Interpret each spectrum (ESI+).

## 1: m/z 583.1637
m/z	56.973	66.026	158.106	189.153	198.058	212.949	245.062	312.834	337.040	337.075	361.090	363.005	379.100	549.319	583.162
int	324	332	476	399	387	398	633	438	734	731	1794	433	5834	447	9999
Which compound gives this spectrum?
[M+Na]+ of C24H32O15; a weak lead is COc1cc(C=CC(=O)OC2C(O)C(CO)OC2(CO)OC2OC(COC(C)=O)C(O)C(O)C2O)ccc1O or something close to it. Likely class: Cinnamic acids and derivatives. (p = 0.51). Observed at 225 s.
Ranked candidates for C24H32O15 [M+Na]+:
  COc1cc(C=CC(=O)OC2C(O)C(CO)OC2(CO)OC2OC(COC(C)=O)C(O)C(O)C2O)ccc1O (0.18)
  COc1cc(C=CC(=O)OCC2OC(CO)(OC3OC(COC(C)=O)C(O)C(O)C3O)C(O)C2O)ccc1O (0.09)
  COc1cc(C=CC(=O)OC2C(O)C(CO)OC2(CO)OC2OC(CO)C(O)C(O)C2OC(C)=O)ccc1O (in silico) (0.06)
  not listed (0.67)
Fragment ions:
  583.162 = precursor
  379.100 = C16H20NaO9+
  361.090 = C16H18NaO8+
  337.075 = C10H18NaO11+
  212.949 = CH2NaO11+

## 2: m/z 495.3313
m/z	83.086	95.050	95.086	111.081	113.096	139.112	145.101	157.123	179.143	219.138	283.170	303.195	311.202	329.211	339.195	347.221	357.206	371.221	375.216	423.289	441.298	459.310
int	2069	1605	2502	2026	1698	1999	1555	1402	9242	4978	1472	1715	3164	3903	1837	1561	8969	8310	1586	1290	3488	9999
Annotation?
Tentatively CC(CC(O)C(C)(O)C1CCC2(O)C3=C(CCC12C)C1(C)CC(O)C(O)CC1C(=O)C3)C(C)(C)O (C28H46O7, [M+H]+). Likely class: Steroids and steroid derivatives. (p = 0.56). Observed at 280 s.
Ranked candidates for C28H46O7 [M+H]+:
  CC(CC(O)C(C)(O)C1CCC2(O)C3=C(CCC12C)C1(C)CC(O)C(O)CC1C(=O)C3)C(C)(C)O (0.56)
  Panuosterone, CC(C)C(C)(O)CC(O)C(C)(O)C1CCC2(O)C3=CC(=O)C4CC(O)C(O)CC4(C)C3CCC12C (0.20)
  makisterone B, CC(CO)C(C)CC(O)C(C)(O)C1CCC2(O)C3=CC(=O)C4CC(O)C(O)CC4(C)C3CCC12C (0.09)
  CC(CO)CC(C)C(O)C(C)(O)C1CCC2(O)C3=CC(=O)C4CC(O)C(O)CC4(C)C3CCC12C (0.04)
  not listed (0.11)
Fragment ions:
  459.310 = C28H43O5+ (loss of 2 H2O)
  441.298 = C28H41O4+ (loss of 3 H2O)
  423.289 = C28H39O3+ (loss of H8O4)
  347.221 = C21H31O4+
  303.195 = C19H27O3+
  219.138 = C14H19O2+
  179.143 = C12H19O+
  157.123 = C9H17O2+
  145.101 = C11H13+
  139.112 = C9H15O+
  113.096 = C7H13O+
  111.081 = C7H11O+
  95.086 = C7H11+
  95.050 = C6H7O+
  83.086 = C6H11+

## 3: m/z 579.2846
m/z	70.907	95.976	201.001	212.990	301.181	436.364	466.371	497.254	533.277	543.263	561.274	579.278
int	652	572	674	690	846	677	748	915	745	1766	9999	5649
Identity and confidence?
Mass differences fit H2O to 561.274, 2 H2O to 543.263. Observed at 294 s.

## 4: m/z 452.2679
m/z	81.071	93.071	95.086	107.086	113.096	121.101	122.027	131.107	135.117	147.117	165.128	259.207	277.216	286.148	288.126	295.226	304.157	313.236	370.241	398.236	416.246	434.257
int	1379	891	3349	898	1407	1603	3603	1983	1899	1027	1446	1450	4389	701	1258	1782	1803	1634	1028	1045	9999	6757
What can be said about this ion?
Ranked ion formulas (unconfirmed): C21H42NO7S+, score 0.54. The first would be C21H41NO7S as [M+H]+. If C21H42NO7S+: peaks explained: 434.257 C21H40NO6S+, 416.246 C21H38NO5S+, 398.236 C21H36NO4S+, 370.241 C20H36NO3S+, 304.157 C14H26NO4S+, 295.226 C18H31O3+, 277.216 C18H29O2+, 259.207 C18H27O+, 165.128 C11H17O+, 147.117 C11H15+, 135.117 C10H15+, 131.107 C7H15O2+, 122.027 C3H8NO2S+, 121.101 C9H13+, 113.096 C7H13O+, 107.086 C8H11+, 95.086 C7H11+, 93.071 C7H9+, 81.071 C6H9+. Mass differences fit H2O to 434.257, 2 H2O to 416.246, 3 H2O to 398.236. Observed at 287 s.

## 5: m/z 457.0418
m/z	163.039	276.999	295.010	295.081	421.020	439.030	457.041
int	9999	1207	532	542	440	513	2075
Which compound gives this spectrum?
Ion C16H18NaO12S+, likely [M+Na]+ of C16H18O12S; structure open. (p = 0.74). Observed at 176 s.
Fragment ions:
  457.041 = precursor
  439.030 = C16H16NaO11S+ (loss of H2O)
  276.999 = C7H10NaO8S+
  163.039 = C9H7O3+

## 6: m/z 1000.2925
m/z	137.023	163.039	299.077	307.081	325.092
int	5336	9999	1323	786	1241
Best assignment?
Ion formula probably C43H54NO26+. (p = 0.65). Observed at 244 s.
Fragment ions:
  325.092 = C15H17O8+
  307.081 = C15H15O7+
  299.077 = C13H15O8+
  163.039 = C9H7O3+
  137.023 = C7H5O3+

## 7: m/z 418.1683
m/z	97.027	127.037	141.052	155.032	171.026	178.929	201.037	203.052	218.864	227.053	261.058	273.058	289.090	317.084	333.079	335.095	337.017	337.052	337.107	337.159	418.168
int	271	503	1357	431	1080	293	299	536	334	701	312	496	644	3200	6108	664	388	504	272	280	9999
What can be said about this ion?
Ranked ion formulas (unconfirmed): C16H29NNaO10+, score 0.22. Observed at 226 s.

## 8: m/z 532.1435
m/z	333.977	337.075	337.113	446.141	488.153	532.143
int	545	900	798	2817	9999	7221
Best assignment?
Ion formula probably C23H27NNaO12+. This ion alone may not settle the call. (p = 0.53). Observed at 299 s.
Fragment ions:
  532.143 = precursor
  488.153 = C22H27NNaO10+ (loss of CO2)
  446.141 = C20H25NNaO9+ (loss of C3H2O3)
  337.113 = C13H21O10+

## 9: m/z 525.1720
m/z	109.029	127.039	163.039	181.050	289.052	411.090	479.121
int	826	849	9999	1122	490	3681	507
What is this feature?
Ion formula probably C26H30NaO10+. This ion alone may not settle the call. (p = 0.69). Observed at 301 s.
Fragment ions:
  289.052 = C9H14NaO9+
  181.050 = C9H9O4+
  163.039 = C9H7O3+
  127.039 = C6H7O3+
  109.029 = C6H5O2+

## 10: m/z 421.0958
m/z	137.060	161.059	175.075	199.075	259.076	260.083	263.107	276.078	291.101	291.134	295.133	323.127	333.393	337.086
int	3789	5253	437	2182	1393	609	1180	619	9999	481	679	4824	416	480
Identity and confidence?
Ion formula probably C20H21O8S+. (p = 0.61). Observed at 313 s.
Fragment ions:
  323.127 = C20H19O4+ (loss of H2O4S)
  295.133 = C19H19O3+
  291.101 = C19H15O3+
  263.107 = C18H15O2+
  259.076 = C18H11O2+
  199.075 = C13H11O2+
  175.075 = C11H11O2+
  161.059 = C10H9O2+
  137.060 = C8H9O2+

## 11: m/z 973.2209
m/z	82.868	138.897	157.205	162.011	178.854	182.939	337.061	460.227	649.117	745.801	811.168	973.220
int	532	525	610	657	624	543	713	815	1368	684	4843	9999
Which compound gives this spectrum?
Ion formula probably C42H46NaO25+. Likely class: Flavonoids. (p = 0.63). Observed at 248 s.
Ranked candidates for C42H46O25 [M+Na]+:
  Quercetin 3-(2-caffeoylsophoroside) 7-glucoside, O=C(C=Cc1ccc(O)c(O)c1)OC1C(OC2C(Oc3c(-c4ccc(O)c(O)c4)oc4cc(OC5OC(CO)C(O)C(O)C5O)cc(O)c4c3=O)OC(CO)C(O)C2O)OC(CO)C(O)C1O (0.27)
  not listed (0.73)
Fragment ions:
  973.220 = precursor
  811.168 = C36H36NaO20+
  649.117 = C30H26NaO15+
  337.061 = C8H17O14+

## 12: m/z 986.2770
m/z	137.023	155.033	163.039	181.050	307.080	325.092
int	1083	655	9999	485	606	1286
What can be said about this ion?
Ion formula probably C42H52NO26+. (p = 0.73). Observed at 230 s.
Fragment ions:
  325.092 = C15H17O8+
  181.050 = C9H9O4+
  163.039 = C9H7O3+
  155.033 = C7H7O4+
  137.023 = C7H5O3+

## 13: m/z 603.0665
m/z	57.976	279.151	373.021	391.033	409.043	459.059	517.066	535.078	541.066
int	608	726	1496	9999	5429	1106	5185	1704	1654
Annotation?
Ranked ion formulas (unconfirmed): C23H23O17S+, score 0.22. Mass differences fit C3H2O3 to 517.066. Observed at 302 s.

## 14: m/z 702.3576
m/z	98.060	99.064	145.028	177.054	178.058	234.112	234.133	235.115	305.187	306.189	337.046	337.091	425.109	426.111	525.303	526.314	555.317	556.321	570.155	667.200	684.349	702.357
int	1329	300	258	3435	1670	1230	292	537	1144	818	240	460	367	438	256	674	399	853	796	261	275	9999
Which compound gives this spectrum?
Ion C39H49N4O8+, likely [M+H]+ of C39H48N4O8; structure open. Likely class: Cinnamic acids and derivatives. The selected precursor is its M+1 isotope peak. (p = 0.90). Observed at 288 s.

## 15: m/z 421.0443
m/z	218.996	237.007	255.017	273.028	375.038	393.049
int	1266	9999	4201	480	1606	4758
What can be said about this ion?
Reads as metal adduct ion. (p = 0.63). Observed at 262 s.

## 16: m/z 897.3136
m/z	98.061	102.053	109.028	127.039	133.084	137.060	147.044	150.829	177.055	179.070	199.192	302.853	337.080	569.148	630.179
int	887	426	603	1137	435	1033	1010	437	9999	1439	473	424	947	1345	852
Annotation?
Small ions: 127.039 C6H7O3+, 98.061 C5H8NO+. Observed at 284 s.

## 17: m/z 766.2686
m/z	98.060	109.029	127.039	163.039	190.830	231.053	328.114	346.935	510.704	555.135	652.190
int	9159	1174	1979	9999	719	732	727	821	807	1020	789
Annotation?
Small ions: 109.029 C6H5O2+, 98.060 C5H8NO+. Observed at 316 s.

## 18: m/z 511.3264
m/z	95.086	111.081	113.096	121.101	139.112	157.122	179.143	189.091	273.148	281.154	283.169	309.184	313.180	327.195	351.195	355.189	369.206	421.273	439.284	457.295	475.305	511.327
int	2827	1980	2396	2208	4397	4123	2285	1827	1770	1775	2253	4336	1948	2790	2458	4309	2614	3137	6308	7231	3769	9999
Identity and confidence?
Ion formula probably C28H47O8+. Likely class: Steroids and steroid derivatives. (p = 0.89). Observed at 280 s.
Ranked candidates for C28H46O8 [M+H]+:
  CC(CC(O)C(C)(O)C1CCC2(O)C3=CC(=O)C4(O)CC(O)C(O)CC4(C)C3CCC12C)C(C)(C)O (0.14)
  25-hydroxy-atrotosterone A, CC(CC(O)C(C)(O)C1CCC2(O)C3=CC(=O)C4CC(O)C(O)CC4(C)C3C(O)CC12C)C(C)(C)O (0.05)
  CC(CO)C(C)CC(O)C(C)(O)C1CCC2(O)C3=CC(=O)C4(O)CC(O)C(O)CC4(C)C3CCC12C (0.03)
  not listed (0.78)
Fragment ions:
  511.327 = precursor
  475.305 = C28H43O6+ (loss of 2 H2O)
  457.295 = C28H41O5+ (loss of 3 H2O)
  439.284 = C28H39O4+ (loss of H8O4)
  421.273 = C28H37O3+ (loss of H10O5)
  281.154 = C19H21O2+
  273.148 = C17H21O3+
  189.091 = C12H13O2+
  179.143 = C12H19O+
  157.122 = C9H17O2+
  139.112 = C9H15O+
  121.101 = C9H13+
  113.096 = C7H13O+
  111.081 = C7H11O+
  95.086 = C7H11+

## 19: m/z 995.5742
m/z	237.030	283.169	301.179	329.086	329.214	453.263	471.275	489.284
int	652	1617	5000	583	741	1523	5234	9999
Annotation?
Ion formula probably C56H83O15+. This ion alone may not settle the call. (p = 0.62). Observed at 277 s.
Fragment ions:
  489.284 = C28H41O7+
  471.275 = C28H39O6+
  453.263 = C28H37O5+
  329.086 = C14H17O9+
  301.179 = C19H25O3+
  283.169 = C19H23O2+

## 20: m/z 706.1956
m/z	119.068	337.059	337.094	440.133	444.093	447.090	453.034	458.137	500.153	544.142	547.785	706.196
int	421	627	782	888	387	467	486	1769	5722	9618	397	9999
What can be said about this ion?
Ion formula probably C30H37NNaO17+. This ion alone may not settle the call. (p = 0.69). Observed at 287 s.
Fragment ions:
  706.196 = precursor
  544.142 = C24H27NNaO12+
  500.153 = C23H27NNaO10+
  458.137 = C12H28NO17+
  447.090 = C19H20NaO11+
  444.093 = C21H18NO10+

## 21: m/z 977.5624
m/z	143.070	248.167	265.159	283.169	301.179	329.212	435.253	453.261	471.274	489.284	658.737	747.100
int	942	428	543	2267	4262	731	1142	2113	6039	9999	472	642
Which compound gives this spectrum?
Ion formula probably C56H81O14+. (p = 0.70). Observed at 277 s.
Fragment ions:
  489.284 = C28H41O7+
  471.274 = C28H39O6+
  435.253 = C28H35O4+
  329.212 = C21H29O3+
  301.179 = C19H25O3+
  283.169 = C19H23O2+
  265.159 = C19H21O+
  143.070 = C7H11O3+

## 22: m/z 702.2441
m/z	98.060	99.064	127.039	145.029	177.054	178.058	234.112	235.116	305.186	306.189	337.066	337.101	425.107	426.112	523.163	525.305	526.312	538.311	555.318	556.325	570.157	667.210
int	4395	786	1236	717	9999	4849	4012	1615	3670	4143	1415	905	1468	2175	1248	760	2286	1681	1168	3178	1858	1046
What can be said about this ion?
Mass differences fit H2O + NH3 to 667.210. Small ions: 127.039 C6H7O3+, 98.060 C5H8NO+. Observed at 290 s.

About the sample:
Organism or sample type: Siderasis fuscata
Acquired on: Orbitrap Fusion
Study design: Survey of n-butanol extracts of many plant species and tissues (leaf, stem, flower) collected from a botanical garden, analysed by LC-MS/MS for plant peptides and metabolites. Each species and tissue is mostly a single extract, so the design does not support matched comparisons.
Setting: botanical garden, adult live plants
Material: leaf
Title: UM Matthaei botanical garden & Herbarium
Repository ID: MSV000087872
